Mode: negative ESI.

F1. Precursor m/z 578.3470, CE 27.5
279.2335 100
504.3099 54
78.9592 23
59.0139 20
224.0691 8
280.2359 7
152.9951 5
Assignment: Likely the lipid LPC 18:2 (C26H50NO7P, [M+CH3COO]-).
Annotated peaks: 504.3099 C25H47NO7P-; 279.2335 C18H31O2-; 224.0691 C7H15NO5P-; 78.9592 O3P-; 59.0139 C2H3O2-

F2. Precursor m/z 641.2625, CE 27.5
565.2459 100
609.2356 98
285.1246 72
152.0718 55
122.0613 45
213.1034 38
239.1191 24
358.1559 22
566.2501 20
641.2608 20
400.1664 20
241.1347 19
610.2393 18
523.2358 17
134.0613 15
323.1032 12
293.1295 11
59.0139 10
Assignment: [M-H]- of C35H38N4O8; a weak lead is Ep-PxB-6, C=CC1=C(C)C(=Cc2[nH]c(C3c4[nH]c(Cc5[nH]c(C=O)c(C)c5CCO)c(C)c4C(=O)C3C(=O)OC)c(CCC(=O)O)c2C)NC1=O or something close to it.
Candidates for C35H38N4O8 [M-H]-, with the chance of each: 0.27 Ep-PxB-6, C=CC1=C(C)C(=Cc2[nH]c(C3c4[nH]c(Cc5[nH]c(C=O)c(C)c5CCO)c(C)c4C(=O)C3C(=O)OC)c(CCC(=O)O)c2C)NC1=O; 0.73 something else
Annotated peaks: 641.2608 C35H37N4O8- precursor; 609.2356 C34H33N4O7-; 565.2459 C33H33N4O5-; 400.1664 C24H22N3O3-; 358.1559 C22H20N3O2-; 293.1295 C18H17N2O2-; 285.1246 C16H17N2O3-; 241.1347 C15H17N2O-; 239.1191 C15H15N2O-; 213.1034 C13H13N2O-; 152.0718 C8H10NO2-; 134.0613 C8H8NO-; 122.0613 C7H8NO-; 59.0139 C2H3O2-

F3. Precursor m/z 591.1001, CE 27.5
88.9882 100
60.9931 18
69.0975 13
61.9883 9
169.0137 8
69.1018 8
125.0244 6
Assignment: Ion formula probably C26H23O16-.
Annotated peaks: 169.0137 C7H5O5-; 125.0244 C6H5O3-; 88.9882 C2HO4-; 60.9931 CHO3-

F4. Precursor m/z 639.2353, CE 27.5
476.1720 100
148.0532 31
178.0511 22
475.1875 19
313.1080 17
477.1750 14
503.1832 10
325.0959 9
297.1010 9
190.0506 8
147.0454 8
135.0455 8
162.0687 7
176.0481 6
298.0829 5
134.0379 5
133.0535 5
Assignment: C36H35N2O9-; most likely C36H36N2O9 as [M-H]-. No structure assigned. Likely class: 2-arylbenzofuran flavonoids.
Annotated peaks: 503.1832 C28H27N2O7-; 476.1720 C27H26NO7-; 475.1875 C27H27N2O6-; 313.1080 C18H17O5-; 190.0506 C10H8NO3-; 178.0511 C9H8NO3-; 148.0532 C9H8O2-•; 147.0454 C9H7O2-; 135.0455 C8H7O2-

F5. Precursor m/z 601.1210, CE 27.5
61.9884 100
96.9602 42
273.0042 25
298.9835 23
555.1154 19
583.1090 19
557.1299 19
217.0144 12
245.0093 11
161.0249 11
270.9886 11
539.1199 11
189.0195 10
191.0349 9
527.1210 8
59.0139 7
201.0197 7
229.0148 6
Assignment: Losses from the precursor: CH2O2 to 555.1154. By mass alone: 59.0139 C2H3O2-.

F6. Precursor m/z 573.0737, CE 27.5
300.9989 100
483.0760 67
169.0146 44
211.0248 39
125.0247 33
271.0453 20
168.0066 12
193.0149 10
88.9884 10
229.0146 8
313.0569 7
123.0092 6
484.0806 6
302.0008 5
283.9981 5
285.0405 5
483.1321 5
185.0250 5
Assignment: Ion formula probably C22H21O18-.
Annotated peaks: 313.0569 C13H13O9-; 285.0405 C15H9O6-; 211.0248 C9H7O6-; 193.0149 C9H5O5-; 169.0146 C7H5O5-; 168.0066 C7H4O5-•; 125.0247 C6H5O3-; 88.9884 C2HO4-

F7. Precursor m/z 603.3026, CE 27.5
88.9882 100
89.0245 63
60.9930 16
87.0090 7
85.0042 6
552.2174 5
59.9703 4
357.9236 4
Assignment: Tentative formulas, best first: C29H47O13- (69% of fragment height). Under C29H47O13-: assigned ions: 89.0245 C3H5O3-, 88.9882 C2HO4-, 87.0090 C3H3O3-, 60.9930 CHO3-.

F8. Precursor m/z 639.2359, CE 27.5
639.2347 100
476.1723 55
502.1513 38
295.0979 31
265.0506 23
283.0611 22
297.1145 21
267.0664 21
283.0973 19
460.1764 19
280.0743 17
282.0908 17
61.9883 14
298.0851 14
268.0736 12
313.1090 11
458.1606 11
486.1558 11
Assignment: Ion formula probably C36H35N2O9-.
Annotated peaks: 639.2347 C36H35N2O9- precursor; 502.1513 C28H24NO8-; 486.1558 C28H24NO7-; 476.1723 C27H26NO7-; 460.1764 C27H26NO6-; 458.1606 C27H24NO6-; 313.1090 C18H17O5-; 298.0851 C17H14O5-•; 297.1145 C18H17O4-; 295.0979 C18H15O4-; 283.0973 C17H15O4-; 283.0611 C16H11O5-; 282.0908 C17H14O4-•; 280.0743 C17H12O4-•; 268.0736 C16H12O4-•; 267.0664 C16H11O4-; 265.0506 C16H9O4-

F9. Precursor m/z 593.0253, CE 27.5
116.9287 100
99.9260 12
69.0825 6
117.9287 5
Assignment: Reads as inorganic or metal-containing ion.

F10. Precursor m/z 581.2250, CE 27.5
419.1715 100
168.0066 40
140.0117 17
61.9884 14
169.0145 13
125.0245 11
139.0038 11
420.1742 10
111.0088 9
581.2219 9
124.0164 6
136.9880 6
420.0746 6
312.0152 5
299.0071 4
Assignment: Ion formula probably C28H37O13-.
Annotated peaks: 581.2219 C28H37O13- precursor; 419.1715 C22H27O8-; 169.0145 C7H5O5-; 168.0066 C7H4O5-•; 140.0117 C6H4O4-•; 125.0245 C6H5O3-; 111.0088 C5H3O3-

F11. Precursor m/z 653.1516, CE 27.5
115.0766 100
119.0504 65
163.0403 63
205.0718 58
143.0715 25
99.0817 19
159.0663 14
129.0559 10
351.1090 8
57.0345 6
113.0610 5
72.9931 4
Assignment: Ion formula probably C32H29O15-.
Annotated peaks: 351.1090 C17H19O8-; 205.0718 C8H13O6-; 163.0403 C9H7O3-; 159.0663 C7H11O4-; 143.0715 C7H11O3-; 129.0559 C6H9O3-; 119.0504 C8H7O-; 115.0766 C6H11O2-; 113.0610 C6H9O2-; 99.0817 C6H11O-; 72.9931 C2HO3-; 57.0345 C3H5O-

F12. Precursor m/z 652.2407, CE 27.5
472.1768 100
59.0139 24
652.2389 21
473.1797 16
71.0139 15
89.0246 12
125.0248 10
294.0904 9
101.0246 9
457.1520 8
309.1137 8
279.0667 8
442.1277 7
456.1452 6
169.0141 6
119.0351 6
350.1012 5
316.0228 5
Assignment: C34H38NO12-; most likely C34H39NO12 as [M-H]-. No structure assigned.
Annotated peaks: 652.2389 C34H38NO12- precursor; 472.1768 C28H26NO6-; 457.1520 C24H25O9-; 456.1452 C27H22NO6-; 309.1137 C19H17O4-; 279.0667 C17H11O4-; 169.0141 C7H5O5-; 125.0248 C6H5O3-; 119.0351 C4H7O4-; 101.0246 C4H5O3-; 89.0246 C3H5O3-; 71.0139 C3H3O2-; 59.0139 C2H3O2-

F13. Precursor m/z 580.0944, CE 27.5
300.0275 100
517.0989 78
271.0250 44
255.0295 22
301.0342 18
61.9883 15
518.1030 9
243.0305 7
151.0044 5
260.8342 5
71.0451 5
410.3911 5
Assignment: Tentative formulas, best first: C16H28N3O16P2- (85% of fragment height).

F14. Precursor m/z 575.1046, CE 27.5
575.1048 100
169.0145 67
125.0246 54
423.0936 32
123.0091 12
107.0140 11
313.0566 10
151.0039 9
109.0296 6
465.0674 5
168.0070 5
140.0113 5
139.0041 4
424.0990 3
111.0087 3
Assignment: [M-H]- of C26H24O15; a weak lead is 2,6-di-O-galloylarbutin, O=C(OCC1OC(Oc2ccc(O)cc2)C(OC(=O)c2cc(O)c(O)c(O)c2)C(O)C1O)c1cc(O)c(O)c(O)c1 or something close to it.
Candidates for C26H24O15 [M-H]-, with the chance of each: 0.13 2,6-di-O-galloylarbutin, O=C(OCC1OC(Oc2ccc(O)cc2)C(OC(=O)c2cc(O)c(O)c(O)c2)C(O)C1O)c1cc(O)c(O)c(O)c1; 0.03 O=C(OC1C(Oc2ccc(O)cc2)OC(CO)C(O)C1OC(=O)c1cc(O)c(O)c(O)c1)c1cc(O)c(O)c(O)c1; 0.84 something else
Annotated peaks: 575.1048 C26H23O15- precursor; 465.0674 C20H17O13-; 423.0936 C19H19O11-; 313.0566 C13H13O9-; 169.0145 C7H5O5-; 125.0246 C6H5O3-; 111.0087 C5H3O3-; 109.0296 C6H5O2-

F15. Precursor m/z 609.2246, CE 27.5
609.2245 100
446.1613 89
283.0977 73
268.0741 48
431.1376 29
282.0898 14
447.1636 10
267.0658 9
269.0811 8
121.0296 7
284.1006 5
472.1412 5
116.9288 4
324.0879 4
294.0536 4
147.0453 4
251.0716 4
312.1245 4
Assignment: [M-H]- of C35H34N2O8; a weak lead is COc1cc(C=CC(=O)NCCc2ccc(O)cc2)cc2c1OC(c1ccc(O)c(O)c1)C2C(=O)NCCc1ccc(O)cc1 or something close to it.
Candidates for C35H34N2O8 [M-H]-, with the chance of each: 0.08 COc1cc(C=CC(=O)NCCc2ccc(O)cc2)cc2c1OC(c1ccc(O)c(O)c1)C2C(=O)NCCc1ccc(O)cc1; 0.05 COc1cc(C2Oc3c(O)cc(C=CC(=O)NCCc4ccc(O)cc4)cc3C2C(=O)NCCc2ccc(O)cc2)ccc1O (in silico); 0.87 something else
Annotated peaks: 609.2245 C35H33N2O8- precursor; 472.1412 C27H22NO7-; 446.1613 C26H24NO6-; 431.1376 C25H21NO6-•; 324.0879 C18H14NO5-; 312.1245 C18H18NO4-; 283.0977 C17H15O4-; 282.0898 C17H14O4-•; 268.0741 C16H12O4-•; 267.0658 C16H11O4-; 251.0716 C16H11O3-; 147.0453 C9H7O2-; 121.0296 C7H5O2-

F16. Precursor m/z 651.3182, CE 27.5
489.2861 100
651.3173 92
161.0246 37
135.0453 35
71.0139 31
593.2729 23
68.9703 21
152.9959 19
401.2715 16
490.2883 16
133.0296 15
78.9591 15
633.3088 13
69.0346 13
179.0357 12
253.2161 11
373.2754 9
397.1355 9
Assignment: Ion formula probably C37H47O10-.
Annotated peaks: 651.3173 C37H47O10- precursor; 633.3088 C37H45O9-; 489.2861 C28H41O7-; 401.2715 C25H37O4-; 373.2754 C24H37O3-; 179.0357 C9H7O4-; 161.0246 C9H5O3-; 135.0453 C8H7O2-; 133.0296 C8H5O2-; 71.0139 C3H3O2-; 69.0346 C4H5O-

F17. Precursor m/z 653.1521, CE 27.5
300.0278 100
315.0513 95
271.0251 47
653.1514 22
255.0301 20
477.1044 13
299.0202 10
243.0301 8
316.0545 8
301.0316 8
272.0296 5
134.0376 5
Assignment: [M-H]- of C32H30O15; a weak lead is isorhamnetin 3-O-(6"-O-feruloyl)-glucoside, COc1cc(C=CC(=O)OCC2OC(Oc3c(-c4ccc(O)c(OC)c4)oc4cc(O)cc(O)c4c3=O)C(O)C(O)C2O)ccc1O or something close to it.
Annotated peaks: 653.1514 C32H29O15- precursor; 477.1044 C22H21O12-; 315.0513 C16H11O7-; 300.0278 C15H8O7-•; 243.0301 C13H7O5-

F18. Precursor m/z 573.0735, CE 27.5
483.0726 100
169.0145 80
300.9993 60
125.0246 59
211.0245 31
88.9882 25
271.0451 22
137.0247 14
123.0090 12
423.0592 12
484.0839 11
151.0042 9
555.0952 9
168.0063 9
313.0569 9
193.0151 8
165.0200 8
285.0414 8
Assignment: Ion formula probably C22H21O18-.
Annotated peaks: 313.0569 C13H13O9-; 285.0414 C15H9O6-; 211.0245 C9H7O6-; 193.0151 C9H5O5-; 169.0145 C7H5O5-; 165.0200 C8H5O4-; 137.0247 C7H5O3-; 125.0246 C6H5O3-; 88.9882 C2HO4-

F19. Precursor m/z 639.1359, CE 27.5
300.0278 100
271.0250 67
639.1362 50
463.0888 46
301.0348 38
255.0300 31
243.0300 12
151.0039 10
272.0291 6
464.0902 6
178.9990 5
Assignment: [M-H]- of C31H28O15; a weak lead is Quercetin-3-O-(6"-feruloyl)-.beta.-galactopyranoside, COc1cc(C=CC(=O)OCC2OC(Oc3c(-c4ccc(O)c(O)c4)oc4cc(O)cc(O)c4c3=O)C(O)C(O)C2O)ccc1O or something close to it. Likely class: Flavonoids.
Candidates for C31H28O15 [M-H]-, with the chance of each: 0.38 Quercetin-3-O-(6"-feruloyl)-.beta.-galactopyranoside, COc1cc(C=CC(=O)OCC2OC(Oc3c(-c4ccc(O)c(O)c4)oc4cc(O)cc(O)c4c3=O)C(O)C(O)C2O)ccc1O; 0.03 COc1ccc(C=CC(=O)OCC2OC(Oc3c(-c4ccc(O)c(O)c4)oc4cc(O)cc(O)c4c3=O)C(O)C(O)C2O)cc1O (in silico); 0.59 something else
Annotated peaks: 639.1362 C31H27O15- precursor; 463.0888 C21H19O12-; 300.0278 C15H8O7-•; 243.0300 C13H7O5-

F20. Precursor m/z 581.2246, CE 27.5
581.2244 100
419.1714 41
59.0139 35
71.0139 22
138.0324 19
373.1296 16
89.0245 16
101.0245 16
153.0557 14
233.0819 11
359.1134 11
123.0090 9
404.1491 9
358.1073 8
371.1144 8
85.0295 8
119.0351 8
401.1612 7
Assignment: C28H37O13-; most likely C28H38O13 as [M-H]-. No structure assigned.
Candidates for C28H38O13 [M-H]-, with the chance of each: 0.10 Lyoniresinol 9-glucoside, COc1cc(C2c3c(cc(OC)c(O)c3OC)CC(COC3OC(CO)C(O)C(O)C3O)C2CO)cc(OC)c1O; 0.08 Lyoniresinol 9'-glucoside, COc1cc(C2c3c(cc(OC)c(O)c3OC)CC(CO)C2COC2OC(CO)C(O)C(O)C2O)cc(OC)c1O; 0.82 something else
Annotated peaks: 581.2244 C28H37O13- precursor; 419.1714 C22H27O8-; 404.1491 C21H24O8-•; 401.1612 C22H25O7-; 373.1296 C20H21O7-; 371.1144 C20H19O7-; 359.1134 C19H19O7-; 358.1073 C19H18O7-•; 233.0819 C13H13O4-; 153.0557 C8H9O3-; 138.0324 C7H6O3-•; 119.0351 C4H7O4-; 101.0245 C4H5O3-; 89.0245 C3H5O3-; 85.0295 C4H5O2-; 71.0139 C3H3O2-; 59.0139 C2H3O2-

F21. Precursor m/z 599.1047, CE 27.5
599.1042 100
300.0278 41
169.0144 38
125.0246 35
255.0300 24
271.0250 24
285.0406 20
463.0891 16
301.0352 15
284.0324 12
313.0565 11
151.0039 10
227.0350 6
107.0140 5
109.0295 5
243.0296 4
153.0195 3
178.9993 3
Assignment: [M-H]- of C28H24O15; a weak lead is O=C(OC1C(Oc2c(-c3ccc(O)c(O)c3)oc3cc(O)cc(O)c3c2=O)OC(CO)C(O)C1O)c1ccc(O)c(O)c1 or something close to it. Likely class: Flavonoids.
Annotated peaks: 599.1042 C28H23O15- precursor; 463.0891 C21H19O12-; 313.0565 C13H13O9-; 301.0352 C15H9O7-; 300.0278 C15H8O7-•; 285.0406 C15H9O6-; 284.0324 C15H8O6-•; 243.0296 C13H7O5-; 227.0350 C13H7O4-; 169.0144 C7H5O5-; 153.0195 C7H5O4-; 125.0246 C6H5O3-; 109.0295 C6H5O2-

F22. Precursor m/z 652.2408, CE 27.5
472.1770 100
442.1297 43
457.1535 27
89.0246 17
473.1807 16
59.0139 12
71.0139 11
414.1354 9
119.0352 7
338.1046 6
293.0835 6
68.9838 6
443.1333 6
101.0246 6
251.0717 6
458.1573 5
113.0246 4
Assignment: C34H38NO12-; most likely C34H39NO12 as [M-H]-. No structure assigned.
Annotated peaks: 472.1770 C28H26NO6-; 457.1535 C27H23NO6-•; 442.1297 C26H20NO6-; 414.1354 C25H20NO5-; 338.1046 C19H16NO5-; 251.0717 C16H11O3-; 119.0352 C4H7O4-; 113.0246 C5H5O3-; 101.0246 C4H5O3-; 89.0246 C3H5O3-; 71.0139 C3H3O2-; 59.0139 C2H3O2-

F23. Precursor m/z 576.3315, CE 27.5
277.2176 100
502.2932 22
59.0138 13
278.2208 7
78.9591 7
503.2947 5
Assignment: C28H51NO9P-; most likely C26H48NO7P as [M+CH3COO]-. No structure assigned. Likely class: Glycerophospholipids.
Annotated peaks: 502.2932 C25H45NO7P-; 277.2176 C18H29O2-; 78.9591 O3P-; 59.0138 C2H3O2-

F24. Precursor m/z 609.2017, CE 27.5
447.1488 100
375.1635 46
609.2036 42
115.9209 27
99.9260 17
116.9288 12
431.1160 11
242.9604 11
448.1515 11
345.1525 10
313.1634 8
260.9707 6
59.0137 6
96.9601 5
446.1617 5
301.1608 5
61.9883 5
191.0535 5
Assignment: Losses from the precursor: C6H10O5 to 447.1488. By mass alone: 59.0137 C2H3O2-.

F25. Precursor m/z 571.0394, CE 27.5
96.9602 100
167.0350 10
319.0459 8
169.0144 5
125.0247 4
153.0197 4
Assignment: Tentative formulas, best first: C22H19O16S- (96% of fragment height). The first would be C22H20O16S as [M-H]-. Under C22H19O16S-: fragment formulas: 319.0459 C15H11O8-, 169.0144 C7H5O5-, 167.0350 C8H7O4-, 153.0197 C7H5O4-, 125.0247 C6H5O3-, 96.9602 HO4S-.

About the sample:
Study organism: Persicaria chinensis
Acquired on: Q Exactive
Data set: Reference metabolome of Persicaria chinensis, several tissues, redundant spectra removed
